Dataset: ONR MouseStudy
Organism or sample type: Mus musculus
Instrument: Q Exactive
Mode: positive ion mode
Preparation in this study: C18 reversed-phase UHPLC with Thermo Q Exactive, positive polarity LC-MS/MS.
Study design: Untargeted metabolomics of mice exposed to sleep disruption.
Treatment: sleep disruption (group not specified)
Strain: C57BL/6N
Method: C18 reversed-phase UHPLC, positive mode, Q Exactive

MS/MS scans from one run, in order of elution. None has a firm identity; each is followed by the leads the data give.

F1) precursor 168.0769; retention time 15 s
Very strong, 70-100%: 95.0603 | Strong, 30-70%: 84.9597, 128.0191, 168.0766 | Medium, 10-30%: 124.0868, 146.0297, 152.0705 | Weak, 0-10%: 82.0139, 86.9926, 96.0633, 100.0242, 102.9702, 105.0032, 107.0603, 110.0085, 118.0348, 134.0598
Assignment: Likely Spinacine, O=C(O)C1Cc2[nH]cnc2CN1 (C7H9N3O2, [M+H]+).

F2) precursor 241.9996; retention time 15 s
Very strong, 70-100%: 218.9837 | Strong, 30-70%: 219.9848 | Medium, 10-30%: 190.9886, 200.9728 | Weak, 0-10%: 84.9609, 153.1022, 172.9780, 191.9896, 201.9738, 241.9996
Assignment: Reads as inorganic or metal-containing ion.

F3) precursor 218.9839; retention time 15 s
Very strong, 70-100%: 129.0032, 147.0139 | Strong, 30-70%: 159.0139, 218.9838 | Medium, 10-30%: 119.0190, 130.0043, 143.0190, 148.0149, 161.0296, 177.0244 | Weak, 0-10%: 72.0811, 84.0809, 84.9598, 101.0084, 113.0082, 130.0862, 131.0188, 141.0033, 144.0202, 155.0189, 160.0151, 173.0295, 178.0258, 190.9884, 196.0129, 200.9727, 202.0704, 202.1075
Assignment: Ion formula probably C7H4N2NaO3S+. The call may need more than this one scan. Much of the strong signal is not assigned to this ion.

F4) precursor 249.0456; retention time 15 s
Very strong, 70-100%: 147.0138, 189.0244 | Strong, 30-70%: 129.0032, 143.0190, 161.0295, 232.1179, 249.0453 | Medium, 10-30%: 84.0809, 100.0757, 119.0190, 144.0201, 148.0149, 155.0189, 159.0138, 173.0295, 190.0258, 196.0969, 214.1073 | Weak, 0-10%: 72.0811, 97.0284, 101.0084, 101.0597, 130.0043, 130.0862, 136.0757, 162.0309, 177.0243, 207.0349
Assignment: Mass differences fit C2H4O2 to 189.0244.

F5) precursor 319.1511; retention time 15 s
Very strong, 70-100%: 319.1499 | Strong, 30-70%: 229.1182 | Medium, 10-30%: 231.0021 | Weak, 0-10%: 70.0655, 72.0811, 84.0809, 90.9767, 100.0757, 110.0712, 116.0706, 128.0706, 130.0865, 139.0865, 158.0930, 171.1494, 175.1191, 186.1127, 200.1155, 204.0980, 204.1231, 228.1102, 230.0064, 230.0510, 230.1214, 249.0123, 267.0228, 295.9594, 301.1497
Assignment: Mass differences fit C6H12O6 to 139.0865, C8H13NO5 to 116.0706. By mass alone: 130.0865 C6H12NO2+, 116.0706 C5H10NO2+, 84.0809 C5H10N+, 72.0811 C4H10N+, 70.0655 C4H8N+. Often a marker: 84.0809 (lysine or pipecolate immonium), 70.0655 (proline immonium); isomers are possible.

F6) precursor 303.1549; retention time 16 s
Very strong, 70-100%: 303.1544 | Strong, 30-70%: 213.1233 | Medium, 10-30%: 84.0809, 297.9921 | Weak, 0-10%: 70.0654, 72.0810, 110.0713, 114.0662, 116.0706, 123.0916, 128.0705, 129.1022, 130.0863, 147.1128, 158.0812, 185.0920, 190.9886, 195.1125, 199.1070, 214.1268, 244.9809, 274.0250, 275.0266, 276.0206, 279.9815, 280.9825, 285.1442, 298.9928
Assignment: Mass differences fit C6H12O6 to 123.0916. Candidate ion formulas, none certain: C13H23N2O6+ (63% of fragment height). The first would be C13H22N2O6 as [M+H]+. Assuming C13H23N2O6+: fragment formulas: 213.1233 C10H17N2O3+, 147.1128 C6H15N2O2+, 130.0863 C6H12NO2+, 123.0916 C7H11N2+, 84.0809 C5H10N+, 72.0810 C4H10N+, 70.0654 C4H8N+.

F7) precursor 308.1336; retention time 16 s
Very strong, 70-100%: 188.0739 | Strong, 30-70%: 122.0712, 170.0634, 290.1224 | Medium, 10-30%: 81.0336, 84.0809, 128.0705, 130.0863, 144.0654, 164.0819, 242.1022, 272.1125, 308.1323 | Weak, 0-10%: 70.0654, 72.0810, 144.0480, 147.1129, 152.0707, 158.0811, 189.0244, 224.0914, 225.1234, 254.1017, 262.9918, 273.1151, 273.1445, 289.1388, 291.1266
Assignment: Ion formula C12H22NO8+; adduct and structure open. This ion alone may not settle the call.

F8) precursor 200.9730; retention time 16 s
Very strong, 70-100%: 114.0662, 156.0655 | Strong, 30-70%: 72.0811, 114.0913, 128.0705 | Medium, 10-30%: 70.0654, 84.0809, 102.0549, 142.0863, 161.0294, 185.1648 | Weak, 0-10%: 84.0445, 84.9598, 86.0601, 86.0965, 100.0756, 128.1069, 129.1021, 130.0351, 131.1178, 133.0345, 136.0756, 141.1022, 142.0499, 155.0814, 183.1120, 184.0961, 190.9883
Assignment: Unknown.

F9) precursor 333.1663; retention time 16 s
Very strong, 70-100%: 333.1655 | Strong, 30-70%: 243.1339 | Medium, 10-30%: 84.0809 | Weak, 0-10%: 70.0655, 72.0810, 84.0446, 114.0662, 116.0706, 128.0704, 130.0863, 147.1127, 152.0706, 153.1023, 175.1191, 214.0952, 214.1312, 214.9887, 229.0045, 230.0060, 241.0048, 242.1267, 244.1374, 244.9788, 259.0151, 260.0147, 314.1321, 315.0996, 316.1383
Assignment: Mass differences fit C6H12O6 to 153.1023, C8H13NO5 to 130.0863. By mass alone: 147.1127 C6H15N2O2+, 116.0706 C5H10NO2+, 84.0809 C5H10N+, 84.0446 C4H6NO+, 72.0810 C4H10N+, 70.0655 C4H8N+. Often a marker: 84.0809 (lysine or pipecolate immonium), 70.0655 (proline immonium); isomers are possible. Candidate ion formulas, none certain: C14H25N2O7+ (64% of fragment height); C15H21N6O3+ (68% of fragment height).

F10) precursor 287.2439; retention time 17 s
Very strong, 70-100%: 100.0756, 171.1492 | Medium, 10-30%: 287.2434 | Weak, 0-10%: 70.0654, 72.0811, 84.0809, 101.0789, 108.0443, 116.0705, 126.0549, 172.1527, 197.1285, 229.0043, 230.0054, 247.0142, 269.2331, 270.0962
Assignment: Likely N1,N12-Diacetylspermine, CC(=O)NCCCNCCCCNCCCNC(C)=O (C14H30N4O2, [M+H]+). Likely class: Carboximidic acids and derivatives.
Peak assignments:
- 287.2434 = precursor
- 269.2331 = C14H29N4O+
- 171.1492 = C9H19N2O+ (*CCCCNCCCNC(C)=O)
- 126.0549 = C6H8NO2+
- 100.0756 = C5H10NO+ (*CCCNC(C)=O)
- 70.0654 = C4H8N+
Possible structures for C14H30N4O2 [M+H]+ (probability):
- N1,N12-Diacetylspermine, CC(=O)NCCCNCCCCNCCCNC(C)=O, p=0.72
- none of these, p=0.28

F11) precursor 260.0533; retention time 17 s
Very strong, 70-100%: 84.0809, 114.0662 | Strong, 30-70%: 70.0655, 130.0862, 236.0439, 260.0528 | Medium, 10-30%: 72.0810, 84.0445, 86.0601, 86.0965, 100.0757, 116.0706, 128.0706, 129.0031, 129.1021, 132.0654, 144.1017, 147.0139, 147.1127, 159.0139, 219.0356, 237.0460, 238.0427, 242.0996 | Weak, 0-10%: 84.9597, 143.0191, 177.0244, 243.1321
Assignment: By mass alone: 132.0654 C5H10NO3+, 116.0706 C5H10NO2+, 86.0601 C4H8NO+, 84.0445 C4H6NO+, 72.0810 C4H10N+, 70.0655 C4H8N+. Often a marker: 70.0655 (proline immonium); isomers are possible.

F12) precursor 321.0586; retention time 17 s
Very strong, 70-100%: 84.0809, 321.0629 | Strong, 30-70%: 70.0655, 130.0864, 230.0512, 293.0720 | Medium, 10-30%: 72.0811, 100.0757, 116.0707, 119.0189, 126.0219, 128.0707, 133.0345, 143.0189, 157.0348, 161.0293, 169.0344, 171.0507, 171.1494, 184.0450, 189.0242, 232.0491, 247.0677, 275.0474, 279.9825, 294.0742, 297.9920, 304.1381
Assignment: By mass alone: 116.0707 C5H10NO2+, 84.0809 C5H10N+, 72.0811 C4H10N+, 70.0655 C4H8N+. Often a marker: 84.0809 (lysine or pipecolate immonium), 70.0655 (proline immonium); isomers are possible.

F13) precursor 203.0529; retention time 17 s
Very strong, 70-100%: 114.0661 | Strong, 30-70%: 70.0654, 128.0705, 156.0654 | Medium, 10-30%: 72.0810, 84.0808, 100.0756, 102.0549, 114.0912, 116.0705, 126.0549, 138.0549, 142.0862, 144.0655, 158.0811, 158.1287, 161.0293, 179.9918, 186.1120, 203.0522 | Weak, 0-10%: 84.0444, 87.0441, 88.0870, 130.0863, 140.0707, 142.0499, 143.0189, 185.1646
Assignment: By mass alone: 87.0441 C4H7O2+, 84.0444 C4H6NO+.

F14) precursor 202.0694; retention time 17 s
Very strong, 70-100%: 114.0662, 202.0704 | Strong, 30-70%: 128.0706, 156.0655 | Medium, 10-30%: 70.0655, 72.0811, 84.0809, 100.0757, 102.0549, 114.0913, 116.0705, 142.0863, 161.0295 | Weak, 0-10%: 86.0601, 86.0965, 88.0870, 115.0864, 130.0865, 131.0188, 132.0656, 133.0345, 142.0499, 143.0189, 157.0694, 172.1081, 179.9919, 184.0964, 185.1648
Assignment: C8H12NO5+; most likely C8H11NO5 as [M+H]+. No structure assigned. Likely class: Carboxylic acids and derivatives.
Peak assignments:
- 202.0704 = precursor
- 156.0655 = C7H10NO3+
- 142.0499 = C6H8NO3+
- 132.0656 = C5H10NO3+
- 130.0865 = C6H12NO2+
- 128.0706 = C6H10NO2+
- 116.0705 = C5H10NO2+
- 114.0913 = C6H12NO+
- 102.0549 = C4H8NO2+
- 100.0757 = C5H10NO+
- 86.0965 = C5H12N+
- 86.0601 = C4H8NO+
- 84.0809 = C5H10N+
- 72.0811 = C4H10N+
- 70.0655 = C4H8N+

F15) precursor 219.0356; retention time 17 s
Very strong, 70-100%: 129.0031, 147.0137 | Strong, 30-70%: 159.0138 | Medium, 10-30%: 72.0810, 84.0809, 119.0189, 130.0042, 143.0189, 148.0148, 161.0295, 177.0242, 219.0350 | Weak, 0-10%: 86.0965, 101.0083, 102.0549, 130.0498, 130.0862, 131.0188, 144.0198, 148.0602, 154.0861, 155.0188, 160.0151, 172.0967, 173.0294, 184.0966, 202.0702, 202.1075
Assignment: Mass differences fit C2H2O to 177.0242, C2H4O2 to 159.0138.

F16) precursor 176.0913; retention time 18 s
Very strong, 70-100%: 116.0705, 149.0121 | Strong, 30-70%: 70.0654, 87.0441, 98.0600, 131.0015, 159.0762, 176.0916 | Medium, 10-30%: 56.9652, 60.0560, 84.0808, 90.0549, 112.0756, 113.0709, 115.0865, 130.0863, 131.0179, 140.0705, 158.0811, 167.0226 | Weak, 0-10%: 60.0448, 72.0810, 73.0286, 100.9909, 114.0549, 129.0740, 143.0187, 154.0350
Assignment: C7H14NO4+; most likely C7H13NO4 as [M+H]+. No structure assigned. Likely class: Carboxylic acids and derivatives.
Peak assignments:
- 176.0916 = precursor
- 158.0811 = C7H12NO3+
- 140.0705 = C7H10NO2+
- 130.0863 = C6H12NO2+
- 116.0705 = C5H10NO2+
- 114.0549 = C5H8NO2+
- 112.0756 = C6H10NO+
- 98.0600 = C5H8NO+
- 90.0549 = C3H8NO2+
- 87.0441 = C4H7O2+
- 84.0808 = C5H10N+
- 73.0286 = C3H5O2+
- 72.0810 = C4H10N+
- 70.0654 = C4H8N+
- 60.0448 = C2H6NO+
Possible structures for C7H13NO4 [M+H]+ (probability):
- Spermidic acid, O=C(O)CCCNCCC(=O)O, p=0.15
- CC(CC(=O)O)NC(C)C(=O)O, p=0.05
- none of these, p=0.80

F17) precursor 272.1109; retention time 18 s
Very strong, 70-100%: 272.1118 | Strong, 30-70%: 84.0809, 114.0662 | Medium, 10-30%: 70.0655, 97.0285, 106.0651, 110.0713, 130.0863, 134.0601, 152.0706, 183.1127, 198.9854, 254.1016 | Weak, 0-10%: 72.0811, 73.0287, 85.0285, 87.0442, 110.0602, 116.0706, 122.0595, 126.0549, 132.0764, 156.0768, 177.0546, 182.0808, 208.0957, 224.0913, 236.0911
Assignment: Ion formula probably C10H19NNaO6+. This ion alone may not settle the call.
Peak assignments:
- 272.1118 = precursor
- 208.0957 = C9H15NNaO3+
- 182.0808 = C9H12NO3+
- 177.0546 = C10H9O3+
- 152.0706 = C8H10NO2+
- 134.0601 = C8H8NO+
- 130.0863 = C6H12NO2+
- 126.0549 = C6H8NO2+
- 122.0595 = C7H8NO+
- 110.0602 = C6H8NO+
- 106.0651 = C7H8N+
- 97.0285 = C5H5O2+
- 87.0442 = C4H7O2+
- 85.0285 = C4H5O2+
- 84.0809 = C5H10N+
- 73.0287 = C3H5O2+
- 72.0811 = C4H10N+
- 70.0655 = C4H8N+

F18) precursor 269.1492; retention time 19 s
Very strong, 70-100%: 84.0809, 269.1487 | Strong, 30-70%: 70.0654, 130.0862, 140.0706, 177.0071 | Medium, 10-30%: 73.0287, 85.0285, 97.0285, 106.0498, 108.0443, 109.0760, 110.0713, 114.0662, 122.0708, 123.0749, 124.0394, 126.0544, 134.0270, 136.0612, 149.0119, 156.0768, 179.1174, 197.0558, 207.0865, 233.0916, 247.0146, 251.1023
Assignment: By mass alone: 122.0708 C6H8N3+, 109.0760 C6H9N2+, 106.0498 C3H8NO3+, 85.0285 C4H5O2+, 84.0809 C5H10N+, 73.0287 C3H5O2+, 70.0654 C4H8N+. Often a marker: 84.0809 (lysine or pipecolate immonium), 70.0654 (proline immonium); isomers are possible. Candidate ion formulas, none certain: C13H21N2O4+ (64% of fragment height).

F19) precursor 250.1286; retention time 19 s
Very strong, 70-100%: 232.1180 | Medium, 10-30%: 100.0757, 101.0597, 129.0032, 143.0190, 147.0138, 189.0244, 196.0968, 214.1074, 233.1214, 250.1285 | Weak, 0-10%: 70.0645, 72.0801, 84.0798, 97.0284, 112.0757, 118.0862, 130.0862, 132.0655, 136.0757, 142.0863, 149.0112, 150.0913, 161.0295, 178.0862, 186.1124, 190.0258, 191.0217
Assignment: C10H20NO6+; most likely C10H19NO6 as [M+H]+. No structure assigned.
Peak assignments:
- 250.1285 = precursor
- 232.1180 = C10H18NO5+
- 214.1074 = C10H16NO4+
- 196.0968 = C10H14NO3+
- 186.1124 = C9H16NO3+
- 178.0862 = C10H12NO2+
- 150.0913 = C9H12NO+
- 142.0863 = C7H12NO2+
- 136.0757 = C8H10NO+
- 132.0655 = C5H10NO3+
- 130.0862 = C6H12NO2+
- 118.0862 = C5H12NO2+
- 112.0757 = C6H10NO+
- 101.0597 = C5H9O2+
- 100.0757 = C5H10NO+
- 97.0284 = C5H5O2+
- 84.0798 = C5H10N+
- 72.0801 = C4H10N+
Possible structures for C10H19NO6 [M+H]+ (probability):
- CC(C)C(NCC1(O)OCC(O)C1O)C(=O)O (in silico), p=0.12
- CC(C)C(NCC(=O)C(O)C(O)CO)C(=O)O, p=0.08
- none of these, p=0.80
